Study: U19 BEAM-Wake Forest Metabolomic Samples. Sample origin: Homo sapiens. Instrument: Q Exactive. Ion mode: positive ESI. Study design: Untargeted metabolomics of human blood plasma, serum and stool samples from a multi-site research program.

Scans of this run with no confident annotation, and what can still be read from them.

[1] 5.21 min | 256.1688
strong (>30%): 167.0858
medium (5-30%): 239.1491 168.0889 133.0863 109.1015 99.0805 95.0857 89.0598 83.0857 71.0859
Ion formula probably C17H22NO+. A better scan would help confirm this.
Assigned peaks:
167.0858 C13H11+ (C4H11NO lost)
109.1015 C8H13+
99.0805 C6H11O+
95.0857 C7H11+
83.0857 C6H11+
71.0859 C5H11+

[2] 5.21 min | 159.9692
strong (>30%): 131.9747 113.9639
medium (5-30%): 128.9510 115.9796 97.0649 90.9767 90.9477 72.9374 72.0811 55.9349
Likely inorganic or metal-containing ion.

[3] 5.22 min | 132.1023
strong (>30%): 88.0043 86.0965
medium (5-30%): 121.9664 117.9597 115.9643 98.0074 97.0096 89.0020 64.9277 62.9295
Ion C6H14NO2+, likely [M+H]+ of C6H13NO2; structure open. Much of the strong signal is not assigned to this ion.

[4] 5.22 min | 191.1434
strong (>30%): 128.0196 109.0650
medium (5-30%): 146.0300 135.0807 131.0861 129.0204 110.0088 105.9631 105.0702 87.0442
Ion formula probably C13H19O+. Much of the strong signal is not assigned to this ion.

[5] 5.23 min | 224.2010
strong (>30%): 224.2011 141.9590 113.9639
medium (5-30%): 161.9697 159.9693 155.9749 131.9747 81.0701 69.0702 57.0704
Ion formula C14H26NO+; adduct and structure open. Much of the strong signal is not assigned to this ion.

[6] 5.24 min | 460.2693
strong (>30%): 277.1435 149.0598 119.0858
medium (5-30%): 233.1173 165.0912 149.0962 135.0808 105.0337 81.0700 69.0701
Ion C26H38NO6+, likely [M+NH4]+ of C26H34O6; structure open.
Assigned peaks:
277.1435 C16H21O4+
233.1173 C14H17O3+
165.0912 C10H13O2+
149.0962 C10H13O+
149.0598 C9H9O2+
135.0808 C9H11O+
119.0858 C9H11+
105.0337 C7H5O+
81.0700 C6H9+
69.0701 C5H9+

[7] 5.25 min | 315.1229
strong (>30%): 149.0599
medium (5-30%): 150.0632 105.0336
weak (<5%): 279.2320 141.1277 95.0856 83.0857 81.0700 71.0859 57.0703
[M+H]+ of C18H18O5, probably Diethylene glycol dibenzoate, O=C(OCCOCCOC(=O)c1ccccc1)c1ccccc1.
Possible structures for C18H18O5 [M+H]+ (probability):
Diethylene glycol dibenzoate, O=C(OCCOCCOC(=O)c1ccccc1)c1ccccc1, p=0.83
something else, p=0.17
Assigned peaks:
149.0599 C9H9O2+ (*CCOC(=O)c1ccccc1)
105.0336 C7H5O+ benzoyl

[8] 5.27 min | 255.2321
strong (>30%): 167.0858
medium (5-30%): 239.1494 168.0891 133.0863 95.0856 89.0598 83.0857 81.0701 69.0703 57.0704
Ion formula C16H31O2+; adduct and structure open. Much of the strong signal is not assigned to this ion.

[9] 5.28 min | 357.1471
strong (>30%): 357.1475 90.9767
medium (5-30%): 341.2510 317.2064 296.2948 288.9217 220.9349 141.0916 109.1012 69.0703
Fragments with one fitting formula: 141.0916 C8H13O2+, 109.1012 C8H13+, 69.0703 C5H9+. No formula scored well. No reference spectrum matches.

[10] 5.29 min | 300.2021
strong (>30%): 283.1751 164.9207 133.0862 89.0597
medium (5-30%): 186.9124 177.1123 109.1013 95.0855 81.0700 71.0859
Tentatively Hexaethylene glycol, OCCOCCOCCOCCOCCOCCO (C12H26O7, [M+NH4]+).
Possible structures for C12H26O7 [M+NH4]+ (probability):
Hexaethylene glycol, OCCOCCOCCOCCOCCOCCO, p=0.64
something else, p=0.36
Assigned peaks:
283.1751 C12H27O7+ (NH3 lost)
133.0862 C6H13O3+
109.1013 C8H13+
95.0855 C7H11+
89.0597 C4H9O2+
81.0700 C6H9+
71.0859 C5H11+

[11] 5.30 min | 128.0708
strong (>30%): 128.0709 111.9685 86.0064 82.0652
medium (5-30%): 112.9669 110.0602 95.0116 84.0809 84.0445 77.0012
Ion formula probably C6H10NO2+. A better scan would help confirm this.

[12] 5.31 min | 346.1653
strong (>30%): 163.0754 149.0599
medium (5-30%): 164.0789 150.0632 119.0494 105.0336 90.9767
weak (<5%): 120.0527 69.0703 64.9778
[M+NH4]+ of C19H20O5; a weak lead is 2-(2-benzoyloxyethoxy)ethyl 4-methylbenzoate, Cc1ccc(C(=O)OCCOCCOC(=O)c2ccccc2)cc1 or something close to it.
Possible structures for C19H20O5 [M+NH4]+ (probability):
2-(2-benzoyloxyethoxy)ethyl 4-methylbenzoate, Cc1ccc(C(=O)OCCOCCOC(=O)c2ccccc2)cc1, p=0.39
Cc1cccc(C(=O)OCCOCCOC(=O)c2ccccc2)c1 (in silico), p=0.04
something else, p=0.57
Assigned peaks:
163.0754 C10H11O2+
149.0599 C9H9O2+
119.0494 C8H7O+
105.0336 C7H5O+

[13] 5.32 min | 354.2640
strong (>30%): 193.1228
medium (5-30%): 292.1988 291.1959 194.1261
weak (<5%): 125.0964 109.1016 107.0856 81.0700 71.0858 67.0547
Ion C20H36NO4+, likely [M+NH4]+ of C20H32O4; structure open.
Assigned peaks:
291.1959 C18H27O3+ (C2H9NO lost)
193.1228 C12H17O2+
81.0700 C6H9+
71.0858 C5H11+

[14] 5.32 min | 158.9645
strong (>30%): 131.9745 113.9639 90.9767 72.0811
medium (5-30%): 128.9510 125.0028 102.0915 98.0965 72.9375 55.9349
Likely inorganic or metal-containing ion.

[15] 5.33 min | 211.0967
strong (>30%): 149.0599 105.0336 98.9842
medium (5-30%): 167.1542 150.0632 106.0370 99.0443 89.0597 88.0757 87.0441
Ion C11H15O4+, likely [M+H]+ of C11H14O4; structure open.
Possible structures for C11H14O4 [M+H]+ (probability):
2-(2-Hydroxyethoxy)ethyl benzoate, O=C(OCCOCCO)c1ccccc1, p=0.31
something else, p=0.69
Assigned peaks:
149.0599 C9H9O2+ (C2H6O2 lost)
105.0336 C7H5O+
99.0443 C5H7O2+
89.0597 C4H9O2+
87.0441 C4H7O2+

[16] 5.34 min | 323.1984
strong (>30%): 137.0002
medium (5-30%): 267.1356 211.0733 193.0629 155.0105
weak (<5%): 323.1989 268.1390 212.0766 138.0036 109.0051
[M+H]+ of C15H31O5P, probably butyl 3-dibutoxyphosphorylpropanoate, CCCCOC(=O)CCP(=O)(OCCCC)OCCCC.
Possible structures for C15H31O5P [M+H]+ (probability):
butyl 3-dibutoxyphosphorylpropanoate, CCCCOC(=O)CCP(=O)(OCCCC)OCCCC, p=0.73
something else, p=0.27
Assigned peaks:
323.1989 C15H32O5P+ (precursor)
267.1356 C11H24O5P+ (C4H8 lost)
211.0733 C7H16O5P+
193.0629 C7H14O4P+
155.0105 C3H8O5P+
137.0002 C3H6O4P+

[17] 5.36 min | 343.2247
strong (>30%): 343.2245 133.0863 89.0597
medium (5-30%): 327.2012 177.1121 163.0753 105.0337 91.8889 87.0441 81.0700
Ion C20H32NaO3+, likely [M+Na]+ of C20H32O3; structure open.
Assigned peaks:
343.2245 C20H32NaO3+ (precursor)
163.0753 C10H11O2+
105.0337 C7H5O+
87.0441 C4H7O2+
81.0700 C6H9+

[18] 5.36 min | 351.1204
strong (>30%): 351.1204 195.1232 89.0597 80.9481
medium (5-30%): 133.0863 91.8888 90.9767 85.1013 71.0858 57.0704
Ion formula C19H20NaO5+; adduct and structure open. Another ion of the same compound would help confirm this.

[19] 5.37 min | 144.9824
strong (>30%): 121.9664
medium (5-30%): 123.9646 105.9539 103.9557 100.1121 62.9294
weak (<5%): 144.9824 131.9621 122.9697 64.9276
Likely inorganic or metal-containing ion.

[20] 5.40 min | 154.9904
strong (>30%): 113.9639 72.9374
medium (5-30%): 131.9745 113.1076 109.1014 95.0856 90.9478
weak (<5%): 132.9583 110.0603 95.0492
Likely inorganic or metal-containing ion.

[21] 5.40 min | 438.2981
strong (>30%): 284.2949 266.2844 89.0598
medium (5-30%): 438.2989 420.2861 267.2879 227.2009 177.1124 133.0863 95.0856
Probably LPE O-16:1, C21H44NO6P, as [M+H]+. A better scan would help confirm this.
Assigned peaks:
438.2989 C21H45NO6P+ (precursor)
284.2949 C18H38NO+
266.2844 C18H36N+
227.2009 C14H27O2+
95.0856 C7H11+

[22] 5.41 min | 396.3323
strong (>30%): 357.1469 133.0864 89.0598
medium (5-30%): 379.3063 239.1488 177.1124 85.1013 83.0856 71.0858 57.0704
[M+NH4]+ of C20H42O6; a weak lead is 2-[2-[2-[2-(2-decoxyethoxy)ethoxy]ethoxy]ethoxy]ethanol, CCCCCCCCCCOCCOCCOCCOCCOCCO or something close to it.
Possible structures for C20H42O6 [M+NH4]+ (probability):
2-[2-[2-[2-(2-decoxyethoxy)ethoxy]ethoxy]ethoxy]ethanol, CCCCCCCCCCOCCOCCOCCOCCOCCO, p=0.64
something else, p=0.36
Assigned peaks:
379.3063 C20H43O6+ (NH3 lost)
239.1488 C10H23O6+
177.1124 C8H17O4+
133.0864 C6H13O3+
89.0598 C4H9O2+
85.1013 C6H13+
83.0856 C6H11+
71.0858 C5H11+
57.0704 C4H9+

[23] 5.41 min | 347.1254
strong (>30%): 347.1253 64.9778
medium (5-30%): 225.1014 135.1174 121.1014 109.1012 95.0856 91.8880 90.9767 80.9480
Ion formula probably C17H24KO5+. Another ion of the same compound would help confirm this.

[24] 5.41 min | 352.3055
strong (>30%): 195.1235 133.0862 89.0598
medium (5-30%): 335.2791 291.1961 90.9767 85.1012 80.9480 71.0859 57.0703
[M+NH4]+ of C18H38O5; a weak lead is 2-[2-[2-(2-decoxyethoxy)ethoxy]ethoxy]ethanol, CCCCCCCCCCOCCOCCOCCOCCO or something close to it. Likely class: Organooxygen compounds.
Possible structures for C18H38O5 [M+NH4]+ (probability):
2-[2-[2-(2-decoxyethoxy)ethoxy]ethoxy]ethanol, CCCCCCCCCCOCCOCCOCCOCCO, p=0.61
2-[2-[2-[2-(8-methylnonoxy)ethoxy]ethoxy]ethoxy]ethanol, CC(C)CCCCCCCOCCOCCOCCOCCO, p=0.07
something else, p=0.32
Assigned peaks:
335.2791 C18H39O5+ (NH3 lost)
195.1235 C8H19O5+
85.1012 C6H13+
71.0859 C5H11+
57.0703 C4H9+

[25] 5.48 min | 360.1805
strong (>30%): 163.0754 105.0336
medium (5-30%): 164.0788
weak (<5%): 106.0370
Tentatively Di(propylene glycol) dibenzoate, CC(COCC(C)OC(=O)c1ccccc1)OC(=O)c1ccccc1 (C20H22O5, [M+NH4]+).
Possible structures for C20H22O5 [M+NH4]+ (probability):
Di(propylene glycol) dibenzoate, CC(COCC(C)OC(=O)c1ccccc1)OC(=O)c1ccccc1, p=0.63
2-(2-benzoyloxypropoxy)propyl benzoate, CC(COC(=O)c1ccccc1)OCC(C)OC(=O)c1ccccc1, p=0.14
2-(1-benzoyloxypropan-2-yloxy)propyl benzoate, CC(COC(=O)c1ccccc1)OC(C)COC(=O)c1ccccc1, p=0.06
3-(3-benzoyloxypropoxy)propyl benzoate, O=C(OCCCOCCCOC(=O)c1ccccc1)c1ccccc1, p=0.04
something else, p=0.13
Assigned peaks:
163.0754 C10H11O2+
105.0336 C7H5O+

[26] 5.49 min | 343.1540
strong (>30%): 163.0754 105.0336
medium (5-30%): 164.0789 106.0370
Tentatively Di(propylene glycol) dibenzoate, CC(COCC(C)OC(=O)c1ccccc1)OC(=O)c1ccccc1 (C20H22O5, [M+H]+). Likely class: Benzene and substituted derivatives.
Possible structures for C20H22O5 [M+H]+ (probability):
Di(propylene glycol) dibenzoate, CC(COCC(C)OC(=O)c1ccccc1)OC(=O)c1ccccc1, p=0.61
2-(2-benzoyloxypropoxy)propyl benzoate, CC(COC(=O)c1ccccc1)OCC(C)OC(=O)c1ccccc1, p=0.11
3-(3-benzoyloxypropoxy)propyl benzoate, O=C(OCCCOCCCOC(=O)c1ccccc1)c1ccccc1, p=0.10
2-(1-benzoyloxypropan-2-yloxy)propyl benzoate, CC(COC(=O)c1ccccc1)OC(C)COC(=O)c1ccccc1, p=0.09
something else, p=0.09
Assigned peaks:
163.0754 C10H11O2+
105.0336 C7H5O+

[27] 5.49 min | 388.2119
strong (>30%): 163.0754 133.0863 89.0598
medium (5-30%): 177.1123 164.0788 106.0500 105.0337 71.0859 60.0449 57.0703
Ion formula probably C22H30NO5+.
Assigned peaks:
163.0754 C10H11O2+
105.0337 C7H5O+
71.0859 C5H11+
57.0703 C4H9+

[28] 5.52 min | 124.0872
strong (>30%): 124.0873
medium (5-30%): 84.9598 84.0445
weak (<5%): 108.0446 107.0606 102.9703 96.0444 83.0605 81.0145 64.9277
Ion formula probably C6H10N3+. This spectrum alone may not be enough to confirm it.

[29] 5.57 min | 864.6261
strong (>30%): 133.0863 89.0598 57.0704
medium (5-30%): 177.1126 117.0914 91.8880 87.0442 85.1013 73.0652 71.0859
Ion C42H90NO16+, likely [M+NH4]+ of C42H86O16; structure open. Likely class: Organooxygen compounds.
Possible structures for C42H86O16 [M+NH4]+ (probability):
CCCCCCCCCCCCOCCOCCOCCOCCOCCOCCOCCOCCOCCOCCOCCOCCOCCOCCOCCO, p=0.30
something else, p=0.70
Assigned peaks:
177.1126 C8H17O4+
133.0863 C6H13O3+
117.0914 C6H13O2+
89.0598 C4H9O2+
87.0442 C4H7O2+
85.1013 C6H13+
73.0652 C4H9O+
71.0859 C5H11+
57.0704 C4H9+

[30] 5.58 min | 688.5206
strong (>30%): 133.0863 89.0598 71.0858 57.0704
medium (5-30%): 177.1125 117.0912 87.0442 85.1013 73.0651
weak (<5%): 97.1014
[M+NH4]+ of C34H70O12; a weak lead is CCCCCCCCCCCCOCCOCCOCCOCCOCCOCCOCCOCCOCCOCCOCCO or something close to it.
Possible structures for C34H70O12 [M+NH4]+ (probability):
CCCCCCCCCCCCOCCOCCOCCOCCOCCOCCOCCOCCOCCOCCOCCO, p=0.57
something else, p=0.43
Assigned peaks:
177.1125 C8H17O4+
133.0863 C6H13O3+
117.0912 C6H13O2+
97.1014 C7H13+
89.0598 C4H9O2+
87.0442 C4H7O2+
85.1013 C6H13+
73.0651 C4H9O+
71.0858 C5H11+
57.0704 C4H9+
